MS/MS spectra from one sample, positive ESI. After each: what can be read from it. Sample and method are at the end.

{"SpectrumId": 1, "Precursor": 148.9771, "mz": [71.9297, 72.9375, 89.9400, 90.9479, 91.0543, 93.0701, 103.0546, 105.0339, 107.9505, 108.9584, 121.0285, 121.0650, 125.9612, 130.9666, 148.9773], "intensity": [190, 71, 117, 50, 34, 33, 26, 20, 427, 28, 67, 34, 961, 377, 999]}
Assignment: Probably not a sample metabolite as such: iron adduct ion, FeC2H7NO3+. Retention time: 33 s.

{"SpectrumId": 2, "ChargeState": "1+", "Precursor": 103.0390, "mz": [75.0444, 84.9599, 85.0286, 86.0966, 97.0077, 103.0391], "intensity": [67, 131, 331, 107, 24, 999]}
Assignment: Neutral losses: H2O to 85.0286, CO to 75.0444. Fragments with one fitting formula: 85.0286 C4H5O2+, 75.0444 C3H7O2+. Retention time: 34 s.

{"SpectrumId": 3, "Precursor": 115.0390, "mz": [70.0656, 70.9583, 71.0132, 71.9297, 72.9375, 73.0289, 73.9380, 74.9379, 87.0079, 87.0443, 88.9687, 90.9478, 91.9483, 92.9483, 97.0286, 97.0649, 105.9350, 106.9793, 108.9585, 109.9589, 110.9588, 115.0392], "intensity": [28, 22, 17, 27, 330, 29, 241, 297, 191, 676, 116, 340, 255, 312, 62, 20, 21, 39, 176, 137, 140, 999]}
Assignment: C5H7O3+; most likely C5H6O3 as [M+H]+. No structure assigned. Some main peaks are unassigned, so the spectrum may be mixed. Retention time: 34 s.

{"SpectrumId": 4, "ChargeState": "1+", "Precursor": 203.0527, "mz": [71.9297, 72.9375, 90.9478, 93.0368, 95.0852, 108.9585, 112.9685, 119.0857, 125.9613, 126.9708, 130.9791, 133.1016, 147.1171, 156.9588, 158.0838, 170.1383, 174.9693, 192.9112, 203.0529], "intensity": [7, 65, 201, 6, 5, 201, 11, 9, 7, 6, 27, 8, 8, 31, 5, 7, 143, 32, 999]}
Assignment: Ion formula probably C6H12NaO6+. This ion alone may not settle the call. Retention time: 35 s.

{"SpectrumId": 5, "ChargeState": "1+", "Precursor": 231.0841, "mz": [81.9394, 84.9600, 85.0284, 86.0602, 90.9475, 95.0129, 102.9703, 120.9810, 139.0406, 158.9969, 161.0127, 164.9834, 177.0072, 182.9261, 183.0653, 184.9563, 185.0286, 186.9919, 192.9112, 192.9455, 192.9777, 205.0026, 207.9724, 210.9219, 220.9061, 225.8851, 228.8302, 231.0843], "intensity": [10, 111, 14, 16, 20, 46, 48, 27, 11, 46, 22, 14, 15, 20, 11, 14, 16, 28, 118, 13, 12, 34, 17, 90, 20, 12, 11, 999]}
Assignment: Likely inorganic or metal-containing ion. A better scan would help confirm this. Retention time: 35 s.

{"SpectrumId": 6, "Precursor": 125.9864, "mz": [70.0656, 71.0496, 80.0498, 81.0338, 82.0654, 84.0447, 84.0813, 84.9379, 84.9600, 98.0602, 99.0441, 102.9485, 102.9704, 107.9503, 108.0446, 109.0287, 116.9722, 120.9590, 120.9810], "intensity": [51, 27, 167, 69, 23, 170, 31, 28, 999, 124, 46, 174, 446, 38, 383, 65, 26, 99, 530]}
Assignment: Probably not a sample metabolite as such: calcium adduct ion, CaC3H4NO2+. Retention time: 36 s.

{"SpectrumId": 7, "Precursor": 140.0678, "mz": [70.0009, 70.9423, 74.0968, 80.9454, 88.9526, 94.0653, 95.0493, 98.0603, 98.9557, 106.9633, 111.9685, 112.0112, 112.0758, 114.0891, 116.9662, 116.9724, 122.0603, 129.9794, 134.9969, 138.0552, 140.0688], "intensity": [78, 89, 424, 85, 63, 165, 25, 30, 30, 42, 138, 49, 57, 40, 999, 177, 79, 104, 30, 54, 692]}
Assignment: Likely inorganic or metal-containing ion. A better scan would help confirm this. Retention time: 36 s.

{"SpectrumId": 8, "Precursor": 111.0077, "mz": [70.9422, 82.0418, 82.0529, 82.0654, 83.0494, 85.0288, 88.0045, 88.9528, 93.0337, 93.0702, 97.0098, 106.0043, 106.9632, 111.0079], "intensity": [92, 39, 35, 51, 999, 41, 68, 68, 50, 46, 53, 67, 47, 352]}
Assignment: Ion formula probably C5H3O3+. May be an in-source fragment. Retention time: 37 s.

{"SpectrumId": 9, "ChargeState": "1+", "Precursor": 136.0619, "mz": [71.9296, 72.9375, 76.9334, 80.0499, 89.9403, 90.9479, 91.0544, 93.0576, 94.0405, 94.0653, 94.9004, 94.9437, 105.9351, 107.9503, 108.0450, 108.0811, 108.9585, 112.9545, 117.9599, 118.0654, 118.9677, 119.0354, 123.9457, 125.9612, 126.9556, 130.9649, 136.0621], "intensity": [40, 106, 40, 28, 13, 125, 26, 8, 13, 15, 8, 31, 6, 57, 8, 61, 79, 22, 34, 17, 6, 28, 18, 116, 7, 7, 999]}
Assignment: Ion formula probably C5H6N5+. Retention time: 38 s.

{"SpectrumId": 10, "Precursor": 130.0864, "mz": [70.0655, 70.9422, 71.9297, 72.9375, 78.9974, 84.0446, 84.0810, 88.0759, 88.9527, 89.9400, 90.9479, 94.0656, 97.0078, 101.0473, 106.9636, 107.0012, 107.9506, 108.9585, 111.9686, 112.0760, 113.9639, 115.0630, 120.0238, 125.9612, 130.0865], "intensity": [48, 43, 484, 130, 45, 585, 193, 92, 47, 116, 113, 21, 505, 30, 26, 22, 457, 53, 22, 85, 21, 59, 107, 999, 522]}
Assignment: C6H12NO2+; most likely C6H11NO2 as [M+H]+. No structure assigned. Some main peaks are unassigned, so the spectrum may be mixed. Retention time: 39 s.

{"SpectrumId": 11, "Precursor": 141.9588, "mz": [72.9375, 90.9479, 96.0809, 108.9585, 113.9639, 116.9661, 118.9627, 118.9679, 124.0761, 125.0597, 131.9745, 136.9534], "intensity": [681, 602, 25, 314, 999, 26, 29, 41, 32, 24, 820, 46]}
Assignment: Likely inorganic or metal-containing ion. Retention time: 40 s.

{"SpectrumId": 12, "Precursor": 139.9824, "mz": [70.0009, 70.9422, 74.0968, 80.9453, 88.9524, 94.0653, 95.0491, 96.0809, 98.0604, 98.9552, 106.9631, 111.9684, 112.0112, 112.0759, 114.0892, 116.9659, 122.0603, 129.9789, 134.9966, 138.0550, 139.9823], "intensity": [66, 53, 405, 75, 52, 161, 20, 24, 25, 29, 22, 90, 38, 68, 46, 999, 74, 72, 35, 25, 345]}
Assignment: Likely inorganic or metal-containing ion. A better scan would help confirm this. Retention time: 41 s.

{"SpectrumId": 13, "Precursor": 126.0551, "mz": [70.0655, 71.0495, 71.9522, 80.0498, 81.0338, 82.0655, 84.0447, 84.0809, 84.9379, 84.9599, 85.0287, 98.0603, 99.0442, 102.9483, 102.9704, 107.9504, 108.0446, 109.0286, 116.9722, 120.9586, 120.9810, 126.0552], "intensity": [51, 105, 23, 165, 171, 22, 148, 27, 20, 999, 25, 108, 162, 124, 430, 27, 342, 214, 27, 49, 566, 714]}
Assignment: C6H8NO2+; most likely C6H7NO2 as [M+H]+. No structure assigned. Retention time: 41 s.

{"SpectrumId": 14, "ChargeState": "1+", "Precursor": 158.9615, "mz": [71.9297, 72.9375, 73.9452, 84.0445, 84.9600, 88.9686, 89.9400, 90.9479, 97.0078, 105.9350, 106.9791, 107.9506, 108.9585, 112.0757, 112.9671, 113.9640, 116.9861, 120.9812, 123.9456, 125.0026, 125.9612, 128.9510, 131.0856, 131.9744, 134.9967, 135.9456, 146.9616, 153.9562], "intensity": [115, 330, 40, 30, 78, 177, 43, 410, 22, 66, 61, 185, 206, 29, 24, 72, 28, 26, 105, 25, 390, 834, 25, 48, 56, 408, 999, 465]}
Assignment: Likely inorganic or metal-containing ion. Retention time: 42 s.

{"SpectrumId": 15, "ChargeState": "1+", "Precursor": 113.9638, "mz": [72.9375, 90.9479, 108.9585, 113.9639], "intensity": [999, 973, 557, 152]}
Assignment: Probably not a sample metabolite as such: iron adduct ion, FeC2H4NO+. Retention time: 42 s.

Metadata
Organism listed for the study: Solanum lycopersicum
Mass spectrometer: Q Exactive
Sample: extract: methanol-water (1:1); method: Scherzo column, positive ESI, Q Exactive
Project: Tomato Endophyte Positive Mode
MassIVE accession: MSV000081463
